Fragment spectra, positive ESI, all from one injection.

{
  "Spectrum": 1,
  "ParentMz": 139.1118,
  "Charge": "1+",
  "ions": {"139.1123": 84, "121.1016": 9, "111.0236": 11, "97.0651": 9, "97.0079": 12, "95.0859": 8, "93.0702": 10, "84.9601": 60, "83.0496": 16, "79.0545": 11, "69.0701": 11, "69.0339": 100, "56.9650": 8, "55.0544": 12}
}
Ion C9H15O+, likely [M+H]+ of C9H14O; structure open. Likely class: Organooxygen compounds. (p = 0.84). Elutes at 3.4 min. CE 35.
Peaks:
139.1123 = C9H15O+ (precursor)
121.1016 = C9H13+
97.0651 = C6H9O+
95.0859 = C7H11+
93.0702 = C7H9+
83.0496 = C5H7O+
79.0545 = C6H7+
69.0701 = C5H9+
69.0339 = C4H5O+
55.0544 = C4H7+
Chance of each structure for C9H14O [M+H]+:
Isophorone, CC1=CC(=O)CC(C)(C)C1: 0.49
3,4,5-trimethylcyclohex-2-en-1-one, CC1=CC(=O)CC(C)C1C: 0.09
3,5-dimethylcyclohept-2-en-1-one, CC1=CC(=O)CCC(C)C1: 0.05
5-ethyl-3-methylcyclohex-2-en-1-one, CCC1CC(=O)C=C(C)C1: 0.05
other: 0.32

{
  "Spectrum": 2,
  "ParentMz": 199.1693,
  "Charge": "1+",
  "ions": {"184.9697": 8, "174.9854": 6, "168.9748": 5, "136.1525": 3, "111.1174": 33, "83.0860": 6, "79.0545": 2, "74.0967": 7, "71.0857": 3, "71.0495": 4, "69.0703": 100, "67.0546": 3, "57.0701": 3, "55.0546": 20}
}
Ion C12H23O2+, likely [M+H]+ of C12H22O2; structure open. (p = 0.86). Elutes at 3.5 min. CE 35.
Peaks:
111.1174 = C8H15+
83.0860 = C6H11+
69.0703 = C5H9+
55.0546 = C4H7+

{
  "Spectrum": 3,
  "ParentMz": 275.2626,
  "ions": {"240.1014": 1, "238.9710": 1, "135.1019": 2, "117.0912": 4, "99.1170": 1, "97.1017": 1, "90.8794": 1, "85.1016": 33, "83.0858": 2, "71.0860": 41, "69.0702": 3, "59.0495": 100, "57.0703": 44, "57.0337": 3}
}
Fragments with one fitting formula: 71.0860 C5H11+, 59.0495 C3H7O+, 57.0703 C4H9+. Elutes at 3.5 min. CE 35.

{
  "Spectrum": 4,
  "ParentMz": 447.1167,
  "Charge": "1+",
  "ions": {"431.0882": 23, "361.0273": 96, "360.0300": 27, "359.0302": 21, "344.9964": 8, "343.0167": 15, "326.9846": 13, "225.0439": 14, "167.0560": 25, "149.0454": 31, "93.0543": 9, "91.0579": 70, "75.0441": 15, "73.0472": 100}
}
Fragments with one fitting formula: 149.0454 C5H9O5+, 75.0441 C3H7O2+. Elutes at 3.7 min. CE 35.

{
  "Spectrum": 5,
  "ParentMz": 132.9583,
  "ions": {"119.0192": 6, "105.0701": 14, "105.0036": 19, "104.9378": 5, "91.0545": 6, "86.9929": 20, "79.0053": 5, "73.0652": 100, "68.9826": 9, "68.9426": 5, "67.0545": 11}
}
Not annotated. The spectrum may be mixed. Elutes at 3.8 min. CE 35.

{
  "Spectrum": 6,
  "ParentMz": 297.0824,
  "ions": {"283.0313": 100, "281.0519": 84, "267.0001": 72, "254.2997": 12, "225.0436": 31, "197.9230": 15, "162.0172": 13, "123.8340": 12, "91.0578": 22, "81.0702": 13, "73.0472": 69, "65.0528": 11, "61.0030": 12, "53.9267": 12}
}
Reads as iron adduct ion (FeC10H25O4S+). (p = 0.68) The spectrum may be mixed. Elutes at 3.8 min. CE 35.

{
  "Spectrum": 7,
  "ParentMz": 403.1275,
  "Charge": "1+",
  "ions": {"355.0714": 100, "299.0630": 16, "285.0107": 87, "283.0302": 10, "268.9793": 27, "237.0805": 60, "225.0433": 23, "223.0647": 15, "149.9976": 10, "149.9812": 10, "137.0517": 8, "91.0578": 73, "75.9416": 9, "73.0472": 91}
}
Reads as siloxane background ion. (p = 0.95). Elutes at 3.8 min. CE 35.

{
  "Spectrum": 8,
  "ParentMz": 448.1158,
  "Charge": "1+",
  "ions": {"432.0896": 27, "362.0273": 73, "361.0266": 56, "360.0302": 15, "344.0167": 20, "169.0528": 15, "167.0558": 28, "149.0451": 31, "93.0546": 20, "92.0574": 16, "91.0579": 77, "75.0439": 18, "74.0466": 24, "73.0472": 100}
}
Reads as metal adduct ion. (p = 0.89). Elutes at 4.1 min. CE 35.

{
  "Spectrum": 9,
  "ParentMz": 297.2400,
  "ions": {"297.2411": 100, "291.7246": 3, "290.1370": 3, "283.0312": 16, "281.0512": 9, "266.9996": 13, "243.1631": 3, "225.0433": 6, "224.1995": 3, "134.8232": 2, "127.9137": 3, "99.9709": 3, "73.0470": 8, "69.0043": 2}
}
The ion is C16H34NaO3+. Another ion of the same compound would help confirm this. Elutes at 4.2 min. CE 35.

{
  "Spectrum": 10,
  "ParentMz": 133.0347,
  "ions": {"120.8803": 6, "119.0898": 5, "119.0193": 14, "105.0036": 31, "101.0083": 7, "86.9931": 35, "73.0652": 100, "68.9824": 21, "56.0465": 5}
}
Reads as magnesium adduct ion (MgC3H9O4+). (p = 0.97) The spectrum may be mixed. Elutes at 4.3 min. CE 35.

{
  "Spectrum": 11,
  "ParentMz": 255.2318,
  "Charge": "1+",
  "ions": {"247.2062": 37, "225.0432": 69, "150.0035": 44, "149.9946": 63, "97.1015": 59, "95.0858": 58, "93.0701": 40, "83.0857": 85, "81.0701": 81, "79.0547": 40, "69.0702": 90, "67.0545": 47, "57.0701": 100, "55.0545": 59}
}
Ion C16H31O2+, likely [M+H]+ of C16H30O2; structure open. (p = 0.71) The spectrum may be mixed. Elutes at 4.3 min. CE 35.
Peaks:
97.1015 = C7H13+
95.0858 = C7H11+
93.0701 = C7H9+
83.0857 = C6H11+
81.0701 = C6H9+
79.0547 = C6H7+
69.0702 = C5H9+
67.0545 = C5H7+
57.0701 = C4H9+
55.0545 = C4H7+

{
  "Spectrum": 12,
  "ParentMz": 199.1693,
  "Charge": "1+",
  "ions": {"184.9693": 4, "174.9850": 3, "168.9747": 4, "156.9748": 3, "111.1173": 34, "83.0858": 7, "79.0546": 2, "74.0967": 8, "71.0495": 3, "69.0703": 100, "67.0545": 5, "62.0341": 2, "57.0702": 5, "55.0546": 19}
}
Ion C12H23O2+, likely [M+H]+ of C12H22O2; structure open. (p = 0.87). Elutes at 4.5 min. CE 35.
Peaks:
111.1173 = C8H15+
83.0858 = C6H11+
69.0703 = C5H9+
67.0545 = C5H7+
57.0702 = C4H9+
55.0546 = C4H7+

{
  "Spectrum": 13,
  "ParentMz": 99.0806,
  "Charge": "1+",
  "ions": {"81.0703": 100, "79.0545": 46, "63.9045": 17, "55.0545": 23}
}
Ion C6H11O+, likely [M+H]+ of C6H10O; structure open. (p = 0.77). Elutes at 4.6 min. CE 35.
Peaks:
81.0703 = C6H9+
55.0545 = C4H7+
Chance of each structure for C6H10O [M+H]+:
Cyclohexanone, O=C1CCCCC1: 0.21
3-methylcyclopentanone, CC1CCC(=O)C1: 0.08
4-hexen-3-one, CC=CC(=O)CC: 0.07
other: 0.64

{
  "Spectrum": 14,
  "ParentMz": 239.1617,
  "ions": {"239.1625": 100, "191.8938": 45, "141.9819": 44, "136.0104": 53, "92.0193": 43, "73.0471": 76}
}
Reads as siloxane background ion. A better scan would help confirm this. (p = 0.93) The spectrum may be mixed. Elutes at 4.6 min. CE 35.

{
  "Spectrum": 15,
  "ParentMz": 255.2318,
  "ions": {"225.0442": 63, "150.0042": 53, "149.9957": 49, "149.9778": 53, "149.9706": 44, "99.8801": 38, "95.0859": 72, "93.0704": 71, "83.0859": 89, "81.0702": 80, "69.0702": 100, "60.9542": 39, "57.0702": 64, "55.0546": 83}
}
A weak lead: FA 16:1, C16H30O2, [M+H]+. (p = 0.60) The spectrum may be mixed. Elutes at 4.7 min. CE 35.
Peaks:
95.0859 = C7H11+
93.0704 = C7H9+
83.0859 = C6H11+
81.0702 = C6H9+
69.0702 = C5H9+
57.0702 = C4H9+
55.0546 = C4H7+

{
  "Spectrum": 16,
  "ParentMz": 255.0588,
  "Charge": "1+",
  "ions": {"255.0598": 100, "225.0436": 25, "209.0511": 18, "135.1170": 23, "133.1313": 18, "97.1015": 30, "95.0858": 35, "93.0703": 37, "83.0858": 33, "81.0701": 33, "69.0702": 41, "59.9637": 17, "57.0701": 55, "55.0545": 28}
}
[M+Na]+ of C8H12N2O6; best candidate, uncertain: CC(NC(=O)C(=O)NC(C)C(=O)O)C(=O)O. Another ion of the same compound would help confirm this. (p = 0.59). Elutes at 4.8 min. CE 35.
Peaks:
255.0598 = C8H12N2NaO6+ (precursor)
95.0858 = C7H11+
93.0703 = C7H9+
83.0858 = C6H11+
81.0701 = C6H9+
69.0702 = C5H9+
57.0701 = C4H9+
55.0545 = C4H7+

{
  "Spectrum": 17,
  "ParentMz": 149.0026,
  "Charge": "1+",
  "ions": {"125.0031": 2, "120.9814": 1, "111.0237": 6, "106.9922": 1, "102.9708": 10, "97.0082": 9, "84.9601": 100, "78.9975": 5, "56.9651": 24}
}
Reads as calcium adduct ion (CaC5H5N2O+). (p = 0.70). Elutes at 4.8 min. CE 35.

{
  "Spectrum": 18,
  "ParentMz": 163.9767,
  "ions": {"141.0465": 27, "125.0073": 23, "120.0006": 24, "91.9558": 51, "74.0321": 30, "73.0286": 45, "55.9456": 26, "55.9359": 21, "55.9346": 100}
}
Reads as iron adduct ion (FeC3H8O4+). A better scan would help confirm this. (p = 0.83). Elutes at 4.9 min. CE 35.

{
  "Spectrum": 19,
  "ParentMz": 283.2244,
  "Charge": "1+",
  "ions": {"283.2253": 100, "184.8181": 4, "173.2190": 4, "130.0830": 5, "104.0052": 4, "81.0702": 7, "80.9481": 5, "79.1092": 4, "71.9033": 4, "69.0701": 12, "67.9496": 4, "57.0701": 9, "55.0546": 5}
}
The ion is C15H32NaO3+. Another ion of the same compound would help confirm this. Elutes at 4.9 min. CE 35.

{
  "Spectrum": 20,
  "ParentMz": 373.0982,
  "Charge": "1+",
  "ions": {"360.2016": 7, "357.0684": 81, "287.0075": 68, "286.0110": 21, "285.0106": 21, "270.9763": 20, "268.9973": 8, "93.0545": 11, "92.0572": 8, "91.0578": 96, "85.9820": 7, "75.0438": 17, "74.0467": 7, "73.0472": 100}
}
Reads as siloxane background ion. (p = 0.95). Elutes at 4.9 min. CE 35.

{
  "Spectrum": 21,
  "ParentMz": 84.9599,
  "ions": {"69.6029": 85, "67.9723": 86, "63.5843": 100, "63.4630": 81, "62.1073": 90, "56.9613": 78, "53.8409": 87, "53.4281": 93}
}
Reads as inorganic or metal-containing ion. (p = 0.80). Elutes at 5.0 min. CE 35.

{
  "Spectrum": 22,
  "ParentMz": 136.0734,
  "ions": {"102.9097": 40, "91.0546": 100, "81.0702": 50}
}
The ion is C6H11NNaO+. Another ion of the same compound would help confirm this. Elutes at 5.0 min. CE 35.

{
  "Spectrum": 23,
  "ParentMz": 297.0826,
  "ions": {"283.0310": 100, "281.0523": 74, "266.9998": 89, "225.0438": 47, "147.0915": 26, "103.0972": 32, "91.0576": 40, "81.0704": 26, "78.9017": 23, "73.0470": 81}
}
Reads as iron adduct ion (FeC10H25O4S+). (p = 0.68) The spectrum may be mixed. Elutes at 5.3 min. CE 35.

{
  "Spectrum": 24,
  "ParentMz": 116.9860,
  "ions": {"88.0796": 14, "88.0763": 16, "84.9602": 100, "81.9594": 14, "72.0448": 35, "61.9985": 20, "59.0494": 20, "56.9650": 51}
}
Reads as inorganic or metal-containing ion. A better scan would help confirm this. (p = 0.78). Elutes at 5.3 min. CE 35.

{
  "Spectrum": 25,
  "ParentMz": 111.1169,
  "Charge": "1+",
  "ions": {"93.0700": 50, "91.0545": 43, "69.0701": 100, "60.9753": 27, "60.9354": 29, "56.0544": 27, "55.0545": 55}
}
The ion is C8H15+. Elutes at 5.4 min. CE 35.

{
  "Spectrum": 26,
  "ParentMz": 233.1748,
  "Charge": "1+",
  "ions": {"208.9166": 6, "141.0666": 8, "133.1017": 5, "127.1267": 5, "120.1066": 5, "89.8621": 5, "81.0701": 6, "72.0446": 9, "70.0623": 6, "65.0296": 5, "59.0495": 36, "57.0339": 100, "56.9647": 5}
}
Tentative composition C12H25O4+. A better scan would help confirm this. (p = 0.90). Elutes at 5.6 min. CE 35.
Peaks:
133.1017 = C10H13+
81.0701 = C6H9+
59.0495 = C3H7O+
57.0339 = C3H5O+

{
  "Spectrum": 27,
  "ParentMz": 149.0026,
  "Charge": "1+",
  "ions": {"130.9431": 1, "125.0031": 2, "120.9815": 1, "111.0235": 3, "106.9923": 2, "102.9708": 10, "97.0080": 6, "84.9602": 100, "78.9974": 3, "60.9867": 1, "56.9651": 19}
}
Reads as calcium adduct ion (CaC5H5N2O+). (p = 0.70). Elutes at 5.6 min. CE 35.

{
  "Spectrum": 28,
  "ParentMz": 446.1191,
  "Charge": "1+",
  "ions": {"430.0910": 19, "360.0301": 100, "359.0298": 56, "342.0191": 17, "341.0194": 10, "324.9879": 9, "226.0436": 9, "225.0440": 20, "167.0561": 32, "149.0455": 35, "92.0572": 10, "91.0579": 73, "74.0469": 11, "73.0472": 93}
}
Reads as siloxane background ion. (p = 0.95). Elutes at 5.7 min. CE 35.

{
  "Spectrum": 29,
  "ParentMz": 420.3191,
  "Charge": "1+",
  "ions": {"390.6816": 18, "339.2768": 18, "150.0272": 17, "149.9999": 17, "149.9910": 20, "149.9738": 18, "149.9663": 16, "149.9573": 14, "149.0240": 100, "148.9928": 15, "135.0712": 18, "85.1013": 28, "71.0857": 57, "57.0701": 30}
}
[M+H]+ of C26H42O4; a weak lead is Diisononyl phthalate, CC(C)CCCCCCOC(=O)c1ccccc1C(=O)OCCCCCCC(C)C or something close to it. Likely class: Benzene and substituted derivatives. What was isolated is the M+1 isotope of that ion. (p = 0.54). Elutes at 5.9 min. CE 35.

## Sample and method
Source: Vibrio cholerae
Mass spectrometer: Thermo Fusion Orbitrap
Sample metadata: material: bacterial cells; strain: N16961 background; method: rp pos; factor: mutanat; sample source: Bacterial origin
Title: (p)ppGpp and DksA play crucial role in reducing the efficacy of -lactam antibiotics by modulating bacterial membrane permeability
